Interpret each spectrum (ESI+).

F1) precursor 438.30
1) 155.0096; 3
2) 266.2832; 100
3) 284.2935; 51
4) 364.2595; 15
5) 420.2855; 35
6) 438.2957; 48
No annotation. Eluted at 1260 s.

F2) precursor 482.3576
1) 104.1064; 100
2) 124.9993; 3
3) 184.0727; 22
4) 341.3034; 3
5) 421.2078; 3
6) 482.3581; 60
By mass alone: 104.1064 C5H14NO+. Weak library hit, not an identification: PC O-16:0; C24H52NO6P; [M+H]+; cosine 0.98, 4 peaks. Eluted at 1285 s.

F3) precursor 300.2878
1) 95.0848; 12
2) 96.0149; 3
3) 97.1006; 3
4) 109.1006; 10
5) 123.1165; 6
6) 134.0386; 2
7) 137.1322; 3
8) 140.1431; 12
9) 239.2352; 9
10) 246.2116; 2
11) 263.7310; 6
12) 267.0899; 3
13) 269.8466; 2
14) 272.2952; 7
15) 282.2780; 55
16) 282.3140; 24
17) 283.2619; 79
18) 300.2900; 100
By mass alone: 140.1431 C9H18N+, 95.0848 C7H11+. Eluted at 1290 s.

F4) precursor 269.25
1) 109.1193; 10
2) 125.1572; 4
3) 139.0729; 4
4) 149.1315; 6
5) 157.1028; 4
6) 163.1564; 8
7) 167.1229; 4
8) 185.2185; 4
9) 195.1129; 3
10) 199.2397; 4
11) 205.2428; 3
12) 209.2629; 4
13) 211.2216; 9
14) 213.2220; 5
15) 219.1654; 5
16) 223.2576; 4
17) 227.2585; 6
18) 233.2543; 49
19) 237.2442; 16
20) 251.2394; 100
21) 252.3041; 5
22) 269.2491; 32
Unassigned. Eluted at 1339 s.

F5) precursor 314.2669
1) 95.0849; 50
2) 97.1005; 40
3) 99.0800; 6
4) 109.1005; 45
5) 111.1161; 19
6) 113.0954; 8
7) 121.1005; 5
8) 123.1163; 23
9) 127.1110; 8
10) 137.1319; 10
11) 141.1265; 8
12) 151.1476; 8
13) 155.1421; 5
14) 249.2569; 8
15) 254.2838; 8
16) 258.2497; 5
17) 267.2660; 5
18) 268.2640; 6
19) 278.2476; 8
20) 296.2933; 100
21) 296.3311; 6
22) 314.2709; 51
By mass alone: 151.1476 C11H19+, 137.1319 C10H17+, 123.1163 C9H15+, 111.1161 C8H15+, 109.1005 C8H13+, 97.1005 C7H13+, 95.0849 C7H11+. Eluted at 1348 s.

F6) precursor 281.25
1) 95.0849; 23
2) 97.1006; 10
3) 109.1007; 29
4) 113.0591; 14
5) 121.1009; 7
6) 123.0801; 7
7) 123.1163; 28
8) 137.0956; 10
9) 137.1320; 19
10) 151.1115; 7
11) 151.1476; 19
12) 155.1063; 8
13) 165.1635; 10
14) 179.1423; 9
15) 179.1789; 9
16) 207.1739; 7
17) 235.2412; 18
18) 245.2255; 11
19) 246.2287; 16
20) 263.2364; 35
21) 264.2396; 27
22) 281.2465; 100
Unknown. Eluted at 1367 s.

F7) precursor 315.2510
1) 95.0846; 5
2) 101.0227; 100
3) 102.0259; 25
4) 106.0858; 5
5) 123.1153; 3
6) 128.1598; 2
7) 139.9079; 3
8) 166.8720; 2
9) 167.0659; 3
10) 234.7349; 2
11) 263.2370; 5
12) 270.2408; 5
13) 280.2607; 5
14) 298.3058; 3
By mass alone: 101.0227 C4H5O3+. Eluted at 1379 s.

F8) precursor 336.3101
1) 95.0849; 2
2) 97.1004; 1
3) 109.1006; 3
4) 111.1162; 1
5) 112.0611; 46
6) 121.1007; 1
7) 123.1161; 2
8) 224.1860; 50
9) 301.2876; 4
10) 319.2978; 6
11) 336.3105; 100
By mass alone: 109.1006 C8H13+. Eluted at 1408 s.

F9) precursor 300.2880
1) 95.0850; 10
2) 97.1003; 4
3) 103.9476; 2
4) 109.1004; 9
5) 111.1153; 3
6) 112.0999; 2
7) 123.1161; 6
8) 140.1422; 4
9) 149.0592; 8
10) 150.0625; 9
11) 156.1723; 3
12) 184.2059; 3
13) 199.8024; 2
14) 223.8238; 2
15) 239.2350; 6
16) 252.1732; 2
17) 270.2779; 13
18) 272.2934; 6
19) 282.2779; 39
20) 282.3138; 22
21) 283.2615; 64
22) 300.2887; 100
By mass alone: 140.1422 C9H18N+, 97.1003 C7H13+, 95.0850 C7H11+. Eluted at 1418 s.

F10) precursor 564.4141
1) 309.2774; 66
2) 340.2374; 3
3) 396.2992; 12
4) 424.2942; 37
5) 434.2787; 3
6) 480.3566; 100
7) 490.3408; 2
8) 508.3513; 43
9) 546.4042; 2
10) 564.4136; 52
Not annotated. Eluted at 1471 s.

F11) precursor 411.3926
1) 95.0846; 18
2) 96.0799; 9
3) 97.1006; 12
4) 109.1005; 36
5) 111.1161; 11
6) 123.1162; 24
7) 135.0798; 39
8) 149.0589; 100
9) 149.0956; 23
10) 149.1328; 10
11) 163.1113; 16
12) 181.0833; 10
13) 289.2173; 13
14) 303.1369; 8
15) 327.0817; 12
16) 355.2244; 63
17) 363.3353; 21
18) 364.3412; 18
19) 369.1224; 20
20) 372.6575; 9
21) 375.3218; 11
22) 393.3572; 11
By mass alone: 163.1113 C11H15O+, 149.1328 C11H17+, 149.0956 C10H13O+, 123.1162 C9H15+, 111.1161 C8H15+, 109.1005 C8H13+, 97.1006 C7H13+, 96.0799 C6H10N+, 95.0846 C7H11+. Eluted at 1476 s.

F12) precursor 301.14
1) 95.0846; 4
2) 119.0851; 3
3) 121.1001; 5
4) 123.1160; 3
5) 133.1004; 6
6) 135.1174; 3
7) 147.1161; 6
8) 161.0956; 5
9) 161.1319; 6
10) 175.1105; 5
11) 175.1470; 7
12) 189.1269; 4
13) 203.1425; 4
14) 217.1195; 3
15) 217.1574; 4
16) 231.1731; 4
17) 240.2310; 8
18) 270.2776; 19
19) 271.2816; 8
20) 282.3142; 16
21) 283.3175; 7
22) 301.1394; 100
By mass alone: 161.1319 C12H17+, 147.1161 C11H15+, 133.1004 C10H13+, 123.1160 C9H15+, 121.1001 C9H13+, 119.0851 C9H11+, 95.0846 C7H11+. Eluted at 1485 s.

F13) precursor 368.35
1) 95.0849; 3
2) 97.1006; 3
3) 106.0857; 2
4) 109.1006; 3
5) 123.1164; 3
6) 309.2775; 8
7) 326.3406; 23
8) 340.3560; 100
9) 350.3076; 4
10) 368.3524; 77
No confident match or formula. Eluted at 1494 s.

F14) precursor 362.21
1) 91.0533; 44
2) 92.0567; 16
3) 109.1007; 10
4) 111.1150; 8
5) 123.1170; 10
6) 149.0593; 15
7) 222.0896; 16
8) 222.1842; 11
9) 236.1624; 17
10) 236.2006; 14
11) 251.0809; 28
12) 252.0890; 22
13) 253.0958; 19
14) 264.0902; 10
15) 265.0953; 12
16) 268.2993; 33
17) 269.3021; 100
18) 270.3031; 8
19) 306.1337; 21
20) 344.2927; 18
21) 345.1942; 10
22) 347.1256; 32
By mass alone: 123.1170 C9H15+, 109.1007 C8H13+, 91.0533 C7H7+. Eluted at 1526 s.

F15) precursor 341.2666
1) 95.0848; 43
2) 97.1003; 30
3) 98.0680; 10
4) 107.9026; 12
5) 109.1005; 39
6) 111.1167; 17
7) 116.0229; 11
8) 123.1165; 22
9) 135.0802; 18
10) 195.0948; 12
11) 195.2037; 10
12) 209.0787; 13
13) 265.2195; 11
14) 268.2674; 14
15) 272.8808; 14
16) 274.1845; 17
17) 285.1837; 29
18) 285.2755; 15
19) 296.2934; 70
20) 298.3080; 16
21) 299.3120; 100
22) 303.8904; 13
By mass alone: 135.0802 C9H11O+, 123.1165 C9H15+, 111.1167 C8H15+, 109.1005 C8H13+, 97.1003 C7H13+, 95.0848 C7H11+. Eluted at 1553 s.

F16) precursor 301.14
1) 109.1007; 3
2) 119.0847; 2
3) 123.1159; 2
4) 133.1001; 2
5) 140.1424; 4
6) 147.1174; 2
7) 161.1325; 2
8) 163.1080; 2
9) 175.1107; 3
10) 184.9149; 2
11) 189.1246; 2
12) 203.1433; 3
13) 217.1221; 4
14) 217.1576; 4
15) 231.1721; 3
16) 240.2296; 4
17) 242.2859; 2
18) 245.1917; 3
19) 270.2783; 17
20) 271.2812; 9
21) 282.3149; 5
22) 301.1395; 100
By mass alone: 161.1325 C12H17+, 140.1424 C9H18N+, 133.1001 C10H13+, 123.1159 C9H15+, 119.0847 C9H11+, 109.1007 C8H13+. Eluted at 1562 s.

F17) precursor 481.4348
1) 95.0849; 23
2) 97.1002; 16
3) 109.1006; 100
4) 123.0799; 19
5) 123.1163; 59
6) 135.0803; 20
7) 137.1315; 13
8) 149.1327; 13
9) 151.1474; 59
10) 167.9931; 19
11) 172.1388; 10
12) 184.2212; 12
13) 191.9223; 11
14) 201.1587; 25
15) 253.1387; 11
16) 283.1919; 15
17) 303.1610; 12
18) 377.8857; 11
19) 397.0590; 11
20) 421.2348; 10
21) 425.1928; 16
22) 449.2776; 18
By mass alone: 151.1474 C11H19+, 149.1327 C11H17+, 137.1315 C10H17+, 135.0803 C9H11O+, 123.1163 C9H15+, 109.1006 C8H13+, 97.1002 C7H13+, 95.0849 C7H11+. Eluted at 1564 s.

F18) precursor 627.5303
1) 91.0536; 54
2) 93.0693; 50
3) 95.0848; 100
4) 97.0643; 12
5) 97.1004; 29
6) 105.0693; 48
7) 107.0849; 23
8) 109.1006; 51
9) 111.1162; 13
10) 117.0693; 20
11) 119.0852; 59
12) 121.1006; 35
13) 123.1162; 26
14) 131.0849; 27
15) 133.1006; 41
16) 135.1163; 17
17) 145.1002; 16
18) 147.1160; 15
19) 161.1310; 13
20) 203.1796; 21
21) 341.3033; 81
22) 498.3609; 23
By mass alone: 161.1310 C12H17+, 147.1160 C11H15+, 145.1002 C11H13+, 135.1163 C10H15+, 133.1006 C10H13+, 131.0849 C10H11+, 123.1162 C9H15+, 121.1006 C9H13+, 119.0852 C9H11+, 117.0693 C9H9+, 111.1162 C8H15+, 109.1006 C8H13+, 107.0849 C8H11+, 105.0693 C8H9+, 97.1004 C7H13+, 95.0848 C7H11+, 93.0693 C7H9+, 91.0536 C7H7+. Eluted at 1570 s.

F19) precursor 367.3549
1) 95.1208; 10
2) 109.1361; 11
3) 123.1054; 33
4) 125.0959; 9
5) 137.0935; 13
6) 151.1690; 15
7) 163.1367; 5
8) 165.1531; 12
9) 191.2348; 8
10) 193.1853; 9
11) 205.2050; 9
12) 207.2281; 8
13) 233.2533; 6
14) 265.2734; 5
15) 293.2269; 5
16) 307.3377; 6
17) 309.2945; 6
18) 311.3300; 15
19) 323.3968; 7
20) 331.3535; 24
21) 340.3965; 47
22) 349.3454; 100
By mass alone: 125.0959 C8H13O+. Eluted at 1572 s.

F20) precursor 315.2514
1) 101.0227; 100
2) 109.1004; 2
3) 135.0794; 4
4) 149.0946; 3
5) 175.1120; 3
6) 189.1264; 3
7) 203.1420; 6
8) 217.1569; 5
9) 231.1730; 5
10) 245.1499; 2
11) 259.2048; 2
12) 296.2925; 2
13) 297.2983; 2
By mass alone: 101.0227 C4H5O3+. Eluted at 1576 s.

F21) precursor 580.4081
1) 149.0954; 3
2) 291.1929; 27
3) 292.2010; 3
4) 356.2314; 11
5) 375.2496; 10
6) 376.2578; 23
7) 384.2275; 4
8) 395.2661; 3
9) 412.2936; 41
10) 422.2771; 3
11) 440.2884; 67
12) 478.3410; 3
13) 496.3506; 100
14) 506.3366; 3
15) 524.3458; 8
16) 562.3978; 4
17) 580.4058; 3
Unknown. Eluted at 1577 s.

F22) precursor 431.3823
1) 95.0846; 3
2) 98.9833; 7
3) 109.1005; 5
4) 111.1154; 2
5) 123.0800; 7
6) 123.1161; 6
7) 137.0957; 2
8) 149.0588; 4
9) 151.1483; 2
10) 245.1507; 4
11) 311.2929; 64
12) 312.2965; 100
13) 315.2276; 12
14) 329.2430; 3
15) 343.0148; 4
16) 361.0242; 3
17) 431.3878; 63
By mass alone: 123.1161 C9H15+, 109.1005 C8H13+. Eluted at 1579 s.

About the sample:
Sample origin: Homo sapiens
Mass spectrometer: LTQ Orbitrap Velos
Study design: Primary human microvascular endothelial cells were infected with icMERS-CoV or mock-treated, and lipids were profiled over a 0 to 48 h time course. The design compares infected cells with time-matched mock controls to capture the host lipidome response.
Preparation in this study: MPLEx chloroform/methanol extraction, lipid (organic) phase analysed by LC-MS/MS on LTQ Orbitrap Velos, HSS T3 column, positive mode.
Sample: method: lipidomics, positive mode, HSS T3 column, LTQ Orbitrap Velos; treatment: icMERS-CoV infection; material: primary human microvascular endothelial cells; time: 0 h; extract: MPLEx chloroform phase (lipids)
Data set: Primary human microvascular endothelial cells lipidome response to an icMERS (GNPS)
Keywords: omics, lipidomics, MERS-CoV
MassIVE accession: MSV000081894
